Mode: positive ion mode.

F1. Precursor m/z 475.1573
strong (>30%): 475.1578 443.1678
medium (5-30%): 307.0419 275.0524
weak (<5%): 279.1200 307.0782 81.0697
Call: Composition C22H28NaO10+; not identified further. Eluted at 219 s.

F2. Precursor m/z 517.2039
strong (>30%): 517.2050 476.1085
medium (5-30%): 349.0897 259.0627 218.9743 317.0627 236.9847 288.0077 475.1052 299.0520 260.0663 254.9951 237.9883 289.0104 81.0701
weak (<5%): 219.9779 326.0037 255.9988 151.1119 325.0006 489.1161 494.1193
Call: Best ion formula, uncertain: C25H34NaO10+. Eluted at 225 s.

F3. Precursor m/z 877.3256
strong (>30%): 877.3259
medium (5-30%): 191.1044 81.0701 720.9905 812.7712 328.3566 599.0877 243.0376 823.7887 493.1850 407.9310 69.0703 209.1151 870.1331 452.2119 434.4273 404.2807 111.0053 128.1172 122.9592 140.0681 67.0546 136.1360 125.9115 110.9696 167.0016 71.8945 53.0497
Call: Low-mass fragments fit 81.0701 C6H9+, 69.0703 C5H9+, 67.0546 C5H7+. Eluted at 296 s.

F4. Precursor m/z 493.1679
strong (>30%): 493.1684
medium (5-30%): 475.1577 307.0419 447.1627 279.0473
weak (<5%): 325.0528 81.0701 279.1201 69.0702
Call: Likely formula C22H30O11 ([M+Na]+, ion C22H30NaO11+). Confidence 0.85. Eluted at 187 s.
Assigned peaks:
  493.1684 C22H30NaO11+ precursor
  475.1577 C22H28NaO10+ (H2O lost)
  447.1627 C21H28NaO9+ (CH2O2 lost)
  325.0528 C12H14NaO9+ (C10H16O2 lost)
  307.0419 C12H12NaO8+ (C10H18O3 lost)
  279.1201 C13H20NaO5+
  279.0473 C11H12NaO7+
  81.0701 C6H9+
  69.0702 C5H9+

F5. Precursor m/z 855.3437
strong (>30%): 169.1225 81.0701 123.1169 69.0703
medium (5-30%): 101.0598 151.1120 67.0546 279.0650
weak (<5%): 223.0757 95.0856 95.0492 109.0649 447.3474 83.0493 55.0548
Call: Low-mass fragments fit 169.1225 C10H17O2+, 151.1120 C10H15O+, 123.1169 C9H15+, 101.0598 C5H9O2+, 81.0701 C6H9+, 69.0703 C5H9+, 67.0546 C5H7+. Eluted at 296 s.

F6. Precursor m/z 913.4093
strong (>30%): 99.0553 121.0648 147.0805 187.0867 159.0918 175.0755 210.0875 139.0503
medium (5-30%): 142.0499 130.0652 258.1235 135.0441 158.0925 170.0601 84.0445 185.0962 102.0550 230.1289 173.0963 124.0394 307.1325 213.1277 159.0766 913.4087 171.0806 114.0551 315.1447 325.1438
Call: Best ion formula, uncertain: C46H57N8O12+. Confidence 0.59. Eluted at 239 s.
Assigned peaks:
  913.4087 C46H57N8O12+ precursor
  258.1235 C14H16N3O2+
  230.1289 C13H16N3O+
  213.1277 C15H17O+
  210.0875 C9H12N3O3+
  187.0867 C11H11N2O+
  185.0962 C13H13O+
  175.0755 C11H11O2+
  173.0963 C12H13O+
  171.0806 C12H11O+
  170.0601 C11H8NO+
  159.0918 C10H11N2+
  159.0766 C6H11N2O3+
  158.0925 C6H12N3O2+
  147.0805 C10H11O+
  142.0499 C6H8NO3+
  139.0503 C6H7N2O2+
  135.0441 C8H7O2+
  130.0652 C9H8N+
  124.0394 C6H6NO2+
  121.0648 C8H9O+
  114.0551 C5H8NO2+
  102.0550 C4H8NO2+
  99.0553 C4H7N2O+
  84.0445 C4H6NO+

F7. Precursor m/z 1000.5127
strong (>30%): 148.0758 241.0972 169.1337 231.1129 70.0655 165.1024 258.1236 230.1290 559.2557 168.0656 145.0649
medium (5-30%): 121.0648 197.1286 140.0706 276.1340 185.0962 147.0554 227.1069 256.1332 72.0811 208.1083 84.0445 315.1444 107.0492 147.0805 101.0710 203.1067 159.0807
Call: Low-mass fragments fit 169.1337 C9H17N2O+, 168.0656 C8H10NO3+, 165.1024 C9H13N2O+, 140.0706 C7H10NO2+, 121.0648 C8H9O+, 107.0492 C7H7O+, 101.0710 C4H9N2O+, 84.0445 C4H6NO+, 72.0811 C4H10N+, 70.0655 C4H8N+. Eluted at 231 s.

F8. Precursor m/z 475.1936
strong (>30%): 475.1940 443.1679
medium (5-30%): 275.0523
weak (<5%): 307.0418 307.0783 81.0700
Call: Tentative formulas, best first: C23H32NaO9+, score 0.53; C20H31N2O11+, score 0.08. If right, neutral C23H32O9, [M+Na]+. Under C23H32NaO9+: main product ions: 443.1679 C22H28NaO8+, 307.0783 C13H16NaO7+, 307.0418 C12H12NaO8+, 275.0523 C12H12NaO6+, 81.0700 C6H9+. Mass differences fit CH4O to 443.1679. Eluted at 220 s.

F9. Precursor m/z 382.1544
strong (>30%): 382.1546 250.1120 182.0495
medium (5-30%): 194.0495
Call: Likely CSc1nc(NCC=C(C)C)c2ncn(C3OC(CO)C(O)C3O)c2n1 (C16H23N5O4S, [M+H]+). Class: Purine nucleosides. Confidence 0.78. Eluted at 218 s.
Ranked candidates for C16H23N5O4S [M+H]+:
  CSc1nc(NCC=C(C)C)c2ncn(C3OC(CO)C(O)C3O)c2n1 (0.78)
  other (0.22)
Assigned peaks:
  382.1546 C16H24N5O4S+ precursor
  250.1120 C11H16N5S+ (*n1cnc2c(NCC=C(C)C)nc(SC)nc21)
  194.0495 C7H8N5S+ (C9H16O4 lost)
  182.0495 C6H8N5S+

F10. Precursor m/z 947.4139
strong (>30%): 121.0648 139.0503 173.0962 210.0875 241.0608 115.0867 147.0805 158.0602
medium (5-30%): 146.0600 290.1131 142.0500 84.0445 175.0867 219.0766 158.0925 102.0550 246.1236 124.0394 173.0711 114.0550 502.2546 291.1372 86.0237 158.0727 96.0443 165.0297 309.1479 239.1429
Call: Best ion formula, uncertain: C46H59N8O14+. This scan alone may not settle the call. Confidence 0.81. Eluted at 221 s.
Assigned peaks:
  309.1479 C20H21O3+
  290.1131 C14H16N3O4+
  246.1236 C13H16N3O2+
  241.0608 C13H9N2O3+
  239.1429 C17H19O+
  219.0766 C11H11N2O3+
  210.0875 C9H12N3O3+
  175.0867 C10H11N2O+
  173.0962 C12H13O+
  173.0711 C10H9N2O+
  165.0297 C7H5N2O3+
  158.0925 C6H12N3O2+
  158.0727 C11H10O+•
  158.0602 C10H8NO+
  147.0805 C10H11O+
  146.0600 C9H8NO+
  142.0500 C6H8NO3+
  139.0503 C6H7N2O2+
  124.0394 C6H6NO2+
  121.0648 C8H9O+
  115.0867 C5H11N2O+
  114.0550 C5H8NO2+
  102.0550 C4H8NO2+
  96.0443 C5H6NO+
  86.0237 C3H4NO2+
  84.0445 C4H6NO+

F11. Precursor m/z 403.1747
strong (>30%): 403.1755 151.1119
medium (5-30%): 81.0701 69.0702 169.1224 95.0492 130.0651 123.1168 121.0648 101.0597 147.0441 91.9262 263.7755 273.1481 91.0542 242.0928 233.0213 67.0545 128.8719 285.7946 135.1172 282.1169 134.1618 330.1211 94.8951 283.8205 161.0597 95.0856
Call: Likely formula C22H26O7 ([M+H]+, ion C22H27O7+). This scan alone may not settle the call. Confidence 0.81. Eluted at 228 s.
Assigned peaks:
  403.1755 C22H27O7+ precursor
  273.1481 C17H21O3+ (C5H6O4 lost)
  242.0928 C15H14O3+•
  169.1224 C10H17O2+
  161.0597 C10H9O2+
  151.1119 C10H15O+
  147.0441 C9H7O2+
  135.1172 C10H15+
  123.1168 C9H15+
  121.0648 C8H9O+
  101.0597 C5H9O2+
  95.0856 C7H11+
  95.0492 C6H7O+
  91.0542 C7H7+
  81.0701 C6H9+
  69.0702 C5H9+
  67.0545 C5H7+

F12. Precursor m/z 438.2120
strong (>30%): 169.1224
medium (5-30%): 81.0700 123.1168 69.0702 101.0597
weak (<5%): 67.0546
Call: Likely formula C22H28O8 ([M+NH4]+, ion C22H32NO8+). Confidence 0.89. Eluted at 227 s.
Assigned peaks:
  169.1224 C10H17O2+
  123.1168 C9H15+
  101.0597 C5H9O2+
  81.0700 C6H9+
  69.0702 C5H9+
  67.0546 C5H7+

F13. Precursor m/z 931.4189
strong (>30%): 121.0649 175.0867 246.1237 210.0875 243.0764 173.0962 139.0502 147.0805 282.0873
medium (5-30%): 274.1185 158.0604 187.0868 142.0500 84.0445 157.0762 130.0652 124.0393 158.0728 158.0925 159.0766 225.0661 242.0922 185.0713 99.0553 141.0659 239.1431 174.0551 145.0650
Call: Best ion formula, uncertain: C46H59N8O13+. Confidence 0.59. Eluted at 237 s.
Assigned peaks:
  282.0873 C15H12N3O3+
  274.1185 C14H16N3O3+
  246.1237 C13H16N3O2+
  243.0764 C13H11N2O3+
  242.0922 C13H12N3O2+
  239.1431 C17H19O+
  225.0661 C13H9N2O2+
  210.0875 C9H12N3O3+
  187.0868 C11H11N2O+
  185.0713 C11H9N2O+
  175.0867 C10H11N2O+
  174.0551 C10H8NO2+
  173.0962 C12H13O+
  159.0766 C6H11N2O3+
  158.0925 C6H12N3O2+
  158.0728 C11H10O+•
  158.0604 C10H8NO+
  157.0762 C10H9N2+
  147.0805 C10H11O+
  145.0650 C10H9O+
  142.0500 C6H8NO3+
  141.0659 C6H9N2O2+
  139.0502 C6H7N2O2+
  130.0652 C9H8N+
  124.0393 C6H6NO2+
  121.0649 C8H9O+
  99.0553 C4H7N2O+
  84.0445 C4H6NO+

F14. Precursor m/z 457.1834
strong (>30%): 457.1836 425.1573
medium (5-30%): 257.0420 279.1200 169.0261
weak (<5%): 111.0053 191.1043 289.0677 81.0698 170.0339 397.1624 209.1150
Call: Likely formula C23H30O8 ([M+Na]+, ion C23H30NaO8+). Confidence 0.87. Eluted at 264 s.
Assigned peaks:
  457.1836 C23H30NaO8+ precursor
  425.1573 C22H26NaO7+ (CH4O lost)
  397.1624 C21H26NaO6+ (C2H4O2 lost)
  289.0677 C13H14NaO6+ (C10H16O2 lost)
  279.1200 C13H20NaO5+ (C10H10O3 lost)
  257.0420 C12H10NaO5+
  209.1150 C10H18NaO3+
  191.1043 C10H16NaO2+
  169.0261 C9H6NaO2+
  111.0053 C3H4NaO3+
  81.0698 C6H9+

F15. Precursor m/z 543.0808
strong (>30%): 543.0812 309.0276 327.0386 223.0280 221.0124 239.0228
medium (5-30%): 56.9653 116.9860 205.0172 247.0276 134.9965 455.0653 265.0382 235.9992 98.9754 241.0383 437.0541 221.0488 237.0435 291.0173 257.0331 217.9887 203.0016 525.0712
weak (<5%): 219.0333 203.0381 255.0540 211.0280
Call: Tentative formulas, best first: C22H23O14S+, score 0.25. Eluted at 51 s.

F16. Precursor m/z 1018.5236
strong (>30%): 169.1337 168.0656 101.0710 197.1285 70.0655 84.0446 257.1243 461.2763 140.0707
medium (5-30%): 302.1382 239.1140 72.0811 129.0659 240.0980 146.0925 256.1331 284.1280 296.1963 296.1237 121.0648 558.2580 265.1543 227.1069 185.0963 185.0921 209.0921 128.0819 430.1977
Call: Low-mass fragments fit 169.1337 C9H17N2O+, 168.0656 C8H10NO3+, 146.0925 C5H12N3O2+, 140.0707 C7H10NO2+, 129.0659 C5H9N2O2+, 128.0819 C5H10N3O+, 121.0648 C8H9O+, 101.0710 C4H9N2O+, 84.0446 C4H6NO+, 72.0811 C4H10N+, 70.0655 C4H8N+. Eluted at 221 s.

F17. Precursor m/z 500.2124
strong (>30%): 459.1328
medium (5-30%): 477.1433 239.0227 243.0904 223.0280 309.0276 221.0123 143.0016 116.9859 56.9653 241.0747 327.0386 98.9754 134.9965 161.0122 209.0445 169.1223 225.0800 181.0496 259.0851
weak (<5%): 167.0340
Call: Best ion formula, uncertain: C23H34NO11+. This ion alone may not settle the call. Some main peaks are unassigned, so the spectrum may be mixed. Eluted at 223 s.

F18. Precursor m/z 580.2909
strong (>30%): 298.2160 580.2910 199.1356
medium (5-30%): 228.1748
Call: Tentative formulas, best first: C33H42NO8+, score 0.49. Eluted at 243 s.

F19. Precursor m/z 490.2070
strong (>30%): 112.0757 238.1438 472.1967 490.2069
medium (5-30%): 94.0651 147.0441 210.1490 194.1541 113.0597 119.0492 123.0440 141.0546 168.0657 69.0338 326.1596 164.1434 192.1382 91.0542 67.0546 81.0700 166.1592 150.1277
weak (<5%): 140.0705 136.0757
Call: Best ion formula, uncertain: C25H32NO9+. Confidence 0.84. Eluted at 216 s.
Assigned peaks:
  490.2069 C25H32NO9+ precursor
  472.1967 C25H30NO8+ (H2O lost)
  326.1596 C16H24NO6+ (C9H8O3 lost)
  238.1438 C13H20NO3+
  210.1490 C12H20NO2+
  194.1541 C12H20NO+
  192.1382 C12H18NO+
  168.0657 C8H10NO3+
  166.1592 C11H20N+
  164.1434 C11H18N+
  150.1277 C10H16N+
  147.0441 C9H7O2+
  141.0546 C7H9O3+
  140.0705 C7H10NO2+
  136.0757 C8H10NO+
  123.0440 C7H7O2+
  119.0492 C8H7O+
  113.0597 C6H9O2+
  112.0757 C6H10NO+
  94.0651 C6H8N+
  91.0542 C7H7+
  81.0700 C6H9+
  69.0338 C4H5O+
  67.0546 C5H7+

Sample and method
Organism: Methylobacter tundripaludum
Instrument: Q-Exactive
Preparation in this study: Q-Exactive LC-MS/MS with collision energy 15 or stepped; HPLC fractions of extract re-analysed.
This injection: method: stepped collision energy
Dataset: Methylobacter Natural Product Discovery
